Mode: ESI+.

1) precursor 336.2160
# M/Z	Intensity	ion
164.0703	0.36	C9H10NO2+ (loss of C10H20O2)
224.0914	0.03
276.1950	1.00	C17H26NO2+ (loss of C2H4O2)
336.2161	0.40	C19H30NO4+ precursor
Result: C19H30NO4+; most likely C19H29NO4 as [M+H]+. No structure assigned. Estimated probability 0.79. Observed at 324 s.

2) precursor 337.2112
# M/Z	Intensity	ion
81.0699	0.09	C6H9+
88.0392	0.34	C3H6NO2+
90.0548	0.12	C3H8NO2+
91.0540	0.03
99.0439	0.41	C5H7O2+
102.0548	0.13	C4H8NO2+
105.0698	0.03
117.0545	0.04
117.0696	0.04
128.0703	0.04
131.0854	0.03
133.1009	0.05	C10H13+
147.1164	0.03
159.1166	0.39	C12H15+ (loss of C6H14N2O4)
161.1322	0.12	C12H17+ (loss of C6H12N2O4)
168.1018	0.04
176.1430	0.03
202.1223	0.17	C13H16NO+ (loss of C5H13NO3)
204.1380	0.23	C13H18NO+ (loss of C5H11NO3)
219.1487	0.04	C13H19N2O+ (loss of C5H10O3)
220.1331	0.06	C13H18NO2+ (loss of C5H11NO2)
221.1646	0.10	C13H21N2O+ (loss of C5H8O3)
245.1280	0.05
248.1640	1.00	C15H22NO2+ (loss of C3H7NO2)
265.1902	0.08	C15H25N2O2+ (loss of C3H4O2)
291.1695	0.38	C16H23N2O3+ (loss of C2H6O)
293.1852	0.06	C16H25N2O3+ (loss of C2H4O)
337.2112	0.95	C18H29N2O4+ precursor
Result: C18H29N2O4+; most likely C18H28N2O4 as [M+H]+. No structure assigned. Estimated probability 0.81. Observed at 279 s.

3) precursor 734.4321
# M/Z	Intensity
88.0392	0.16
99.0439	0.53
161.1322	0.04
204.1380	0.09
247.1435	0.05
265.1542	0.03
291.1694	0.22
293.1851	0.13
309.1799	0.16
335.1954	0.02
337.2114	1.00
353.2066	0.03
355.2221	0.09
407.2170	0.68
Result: By mass alone: 99.0439 C5H7O2+, 88.0392 C3H6NO2+. Observed at 319 s.

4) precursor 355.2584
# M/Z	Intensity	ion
81.0699	0.06	C6H9+
90.0549	0.03
95.0854	0.08	C7H11+
98.0599	0.07	C5H8NO+
99.0439	0.04	C5H7O2+
100.0755	0.03
102.0548	0.08	C4H8NO2+
107.0853	0.05	C8H11+
109.1010	0.03
112.0755	0.03
121.1009	0.10	C9H13+
127.0751	0.07	C7H11O2+
135.1166	0.05	C10H15+
161.1322	0.04	C12H17+ (loss of C7H18N2O4)
163.1479	0.03
175.1478	0.09	C13H19+ (loss of C6H16N2O4)
177.1635	0.06	C13H21+ (loss of C6H14N2O4)
204.1380	0.06
218.1538	0.22
220.1693	1.00	C14H22NO+ (loss of C5H13NO3)
235.1800	0.11	C14H23N2O+ (loss of C5H12O3)
237.1957	0.04
263.1747	0.21
281.1852	0.16	C15H25N2O3+ (loss of C4H10O)
293.1850	0.06	C16H25N2O3+ (loss of C3H10O)
309.1813	0.05
309.2160	0.73	C17H29N2O3+ (loss of C2H6O)
355.2587	0.03	C19H35N2O4+ precursor
Result: Tentative composition C19H35N2O4+. Estimated probability 0.58. Observed at 301 s.

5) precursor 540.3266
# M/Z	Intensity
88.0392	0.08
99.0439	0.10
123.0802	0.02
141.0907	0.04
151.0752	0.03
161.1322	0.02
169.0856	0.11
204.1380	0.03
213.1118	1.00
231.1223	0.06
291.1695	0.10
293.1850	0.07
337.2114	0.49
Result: Candidate ion formulas, none certain: C27H46N3O8+, score 0.69. If right, neutral C27H45N3O8, [M+H]+. Assuming C27H46N3O8+: fragment formulas: 337.2114 C18H29N2O4+, 293.1850 C16H25N2O3+, 291.1695 C16H23N2O3+, 231.1223 C11H19O5+, 213.1118 C11H17O4+, 169.0856 C9H13O3+, 141.0907 C8H13O2+, 99.0439 C5H7O2+, 88.0392 C3H6NO2+. Observed at 279 s.

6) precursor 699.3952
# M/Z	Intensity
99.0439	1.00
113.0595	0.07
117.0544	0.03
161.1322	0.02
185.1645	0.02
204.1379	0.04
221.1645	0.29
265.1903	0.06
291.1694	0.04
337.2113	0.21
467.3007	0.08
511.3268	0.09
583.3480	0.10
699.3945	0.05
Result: By mass alone: 113.0595 C6H9O2+, 99.0439 C5H7O2+. Observed at 306 s.

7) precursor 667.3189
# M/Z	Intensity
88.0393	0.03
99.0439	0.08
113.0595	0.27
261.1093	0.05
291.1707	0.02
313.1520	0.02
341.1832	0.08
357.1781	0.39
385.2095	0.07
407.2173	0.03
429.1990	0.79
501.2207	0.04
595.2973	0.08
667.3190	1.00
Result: By mass alone: 113.0595 C6H9O2+, 99.0439 C5H7O2+. Observed at 313 s.

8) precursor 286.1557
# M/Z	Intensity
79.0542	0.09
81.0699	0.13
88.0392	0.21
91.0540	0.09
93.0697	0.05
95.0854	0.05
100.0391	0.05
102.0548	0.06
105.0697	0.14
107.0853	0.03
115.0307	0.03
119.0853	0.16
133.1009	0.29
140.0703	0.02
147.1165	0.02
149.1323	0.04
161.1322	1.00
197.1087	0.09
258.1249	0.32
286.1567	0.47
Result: Losses from the precursor: C2H4 to 258.1249. By mass alone: 161.1322 C12H17+, 133.1009 C10H13+, 119.0853 C9H11+, 105.0697 C8H9+, 102.0548 C4H8NO2+, 100.0391 C4H6NO2+, 91.0540 C7H7+, 88.0392 C3H6NO2+, 81.0699 C6H9+, 79.0542 C6H7+. Observed at 304 s.

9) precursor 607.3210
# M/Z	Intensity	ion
88.0392	0.22	C3H6NO2+
99.0438	0.72	C5H7O2+
137.0956	0.03
151.0750	0.03
161.1323	0.03
165.0907	0.04	C10H13O2+
171.0648	0.16	C8H11O4+
183.1012	0.17	C10H15O3+
191.1062	0.04
204.1378	0.03
209.1163	0.02
215.0910	0.06	C10H15O5+
219.1012	0.03
227.1274	0.46	C12H19O4+
237.1116	0.06	C13H17O4+
239.1273	0.34	C13H19O4+
265.1902	0.07	C15H25N2O2+
281.1370	0.04
291.1694	1.00	C16H23N2O3+
299.1479	0.98	C15H23O6+
309.1802	0.08	C16H25N2O4+
343.1746	0.73	C17H27O7+
353.2064	0.05	C18H29N2O5+
361.1852	0.03
407.2169	0.09	C21H31N2O6+
563.3314	0.06	C30H47N2O8+ (loss of CO2)
589.3127	0.03
607.3203	0.35	C31H47N2O10+ precursor
Result: Tentative composition C31H47N2O10+. Estimated probability 0.58. Observed at 279 s.

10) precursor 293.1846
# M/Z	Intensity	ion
79.0542	0.11	C6H7+
81.0699	0.17	C6H9+
90.0548	0.04
91.0540	0.13	C7H7+
93.0697	0.07	C7H9+
95.0854	0.06	C7H11+ (loss of C9H14N2O3)
100.0391	0.04
102.0548	0.12	C4H8NO2+ (loss of C12H17NO)
105.0697	0.17	C8H9+ (loss of C8H16N2O3)
119.0853	0.19	C9H11+ (loss of C7H14N2O3)
121.1008	0.04
128.0703	0.10	C6H10NO2+ (loss of C10H15NO)
133.1009	0.34	C10H13+ (loss of C6H12N2O3)
147.1165	0.15	C11H15+ (loss of C5H10N2O3)
159.1167	0.12	C12H15+ (loss of C4H10N2O3)
161.1322	0.85	C12H17+ (loss of C4H8N2O3)
166.0860	0.16	C9H12NO2+ (loss of C7H13NO)
167.0895	0.19
176.1432	0.04	C12H18N+ (loss of C4H7NO3)
202.1222	0.14	C13H16NO+ (loss of C3H9NO2)
204.1379	1.00	C13H18NO+ (loss of C3H7NO2)
219.1490	0.03
219.1736	0.16	C15H23O+ (loss of CH2N2O2)
221.1652	0.03
247.1436	0.20	C14H19N2O2+ (loss of C2H6O)
265.1540	0.10	C14H21N2O3+ (loss of C2H4)
275.1996	0.03
293.1849	0.43	C16H25N2O3+ precursor
Result: Tentative composition C16H25N2O3+. Estimated probability 0.56. Observed at 297 s.

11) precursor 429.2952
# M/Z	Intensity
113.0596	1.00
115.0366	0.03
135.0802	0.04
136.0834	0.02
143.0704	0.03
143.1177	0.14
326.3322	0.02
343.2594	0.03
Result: Candidate ion formulas, none certain: C22H41N2O6+, score 0.57. If right, neutral C22H40N2O6, [M+H]+. Assuming C22H41N2O6+: assigned ions: 143.1177 C7H15N2O+, 113.0596 C6H9O2+. Observed at 332 s.

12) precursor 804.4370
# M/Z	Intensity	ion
88.0392	0.22	C3H6NO2+
99.0439	0.76	C5H7O2+
117.0544	0.03
291.1694	0.13	C16H23N2O3+
309.1799	0.09	C16H25N2O4+
335.1957	0.03
353.2067	0.16	C18H29N2O5+
407.2170	1.00	C21H31N2O6+
425.2271	0.03
715.3888	0.02
Result: Tentative composition C40H62N5O12+. Estimated probability 0.51. Observed at 294 s.

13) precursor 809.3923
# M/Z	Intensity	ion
88.0392	0.08	C3H6NO2+
99.0438	0.11	C5H7O2+
271.1773	0.02
287.1720	0.34
291.1696	0.02
313.1517	0.03
315.2030	0.03
331.1620	0.03
335.1956	0.02	C18H27N2O4+
341.1829	0.07
357.1779	0.55
359.1934	0.17
375.1882	0.04
385.2092	0.04
403.1829	0.19
407.2165	0.03
429.1987	0.48
665.3510	0.05
737.3714	0.19
809.3926	1.00	C40H58N4NaO12+ precursor
Result: Tentative composition C40H58N4NaO12+. Estimated probability 0.56. Observed at 314 s.

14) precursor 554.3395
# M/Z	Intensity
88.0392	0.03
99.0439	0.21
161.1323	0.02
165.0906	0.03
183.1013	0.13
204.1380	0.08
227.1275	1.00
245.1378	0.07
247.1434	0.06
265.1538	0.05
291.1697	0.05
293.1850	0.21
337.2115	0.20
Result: Candidate ion formulas, none certain: C28H48N3O8+, score 0.15. By mass alone: 99.0439 C5H7O2+. Observed at 290 s.

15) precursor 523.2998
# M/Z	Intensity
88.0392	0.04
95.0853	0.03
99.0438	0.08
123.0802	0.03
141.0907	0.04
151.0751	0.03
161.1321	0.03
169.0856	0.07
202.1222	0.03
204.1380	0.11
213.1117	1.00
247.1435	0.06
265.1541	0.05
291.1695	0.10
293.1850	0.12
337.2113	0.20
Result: Candidate ion formulas, none certain: C27H43N2O8+, score 0.44. By mass alone: 99.0438 C5H7O2+. Observed at 281 s.

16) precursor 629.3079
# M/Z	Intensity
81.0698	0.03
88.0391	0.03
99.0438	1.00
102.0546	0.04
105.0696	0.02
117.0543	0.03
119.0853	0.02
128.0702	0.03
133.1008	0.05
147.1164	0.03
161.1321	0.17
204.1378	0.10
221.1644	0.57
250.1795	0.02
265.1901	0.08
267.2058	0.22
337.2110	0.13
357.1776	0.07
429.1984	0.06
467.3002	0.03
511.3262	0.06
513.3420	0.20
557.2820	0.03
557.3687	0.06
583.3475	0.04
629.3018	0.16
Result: Candidate ion formulas, none certain: C30H49N2O10S+, score 0.09. By mass alone: 161.1321 C12H17+. Observed at 290 s.

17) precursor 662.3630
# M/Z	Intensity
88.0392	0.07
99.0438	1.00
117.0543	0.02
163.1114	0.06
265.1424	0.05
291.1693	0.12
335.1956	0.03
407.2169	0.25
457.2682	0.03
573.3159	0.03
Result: By mass alone: 99.0438 C5H7O2+, 88.0392 C3H6NO2+. Observed at 308 s.

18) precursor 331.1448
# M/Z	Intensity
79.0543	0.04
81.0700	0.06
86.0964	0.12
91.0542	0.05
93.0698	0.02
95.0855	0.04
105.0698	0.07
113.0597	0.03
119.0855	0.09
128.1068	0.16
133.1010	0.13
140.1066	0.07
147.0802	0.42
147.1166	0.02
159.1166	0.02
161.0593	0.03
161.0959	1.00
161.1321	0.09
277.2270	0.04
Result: Candidate ion formulas, none certain: C18H20FN2O3+, score 0.12. By mass alone: 161.1321 C12H17+, 133.1010 C10H13+, 128.1068 C7H14NO+, 119.0855 C9H11+, 105.0698 C8H9+, 91.0542 C7H7+, 86.0964 C5H12N+, 81.0700 C6H9+. Observed at 298 s.

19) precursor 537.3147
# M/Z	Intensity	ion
88.0392	0.04
99.0439	0.24	C5H7O2+
137.0958	0.03
161.1321	0.03
165.0908	0.04
183.1012	0.16	C10H15O3+
202.1222	0.03
204.1380	0.13	C13H18NO+
227.1275	1.00	C12H19O4+
245.1380	0.03
247.1435	0.08	C14H19N2O2+
265.1541	0.06	C14H21N2O3+
291.1695	0.06	C16H23N2O3+
293.1850	0.18	C16H25N2O3+
337.2113	0.17	C18H29N2O4+
451.2405	0.03
Result: Tentative composition C28H45N2O8+. Estimated probability 0.51. Observed at 290 s.

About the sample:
Sample origin: Homo sapiens
MS platform: Q Exactive
Sample: clinical group: no disease reported; material: tooth powder; method: C18 reverse phase, ESI positive, Q Exactive; extract: methanol-water (1:1)
Dataset: phase2 1000 teeth
Accession: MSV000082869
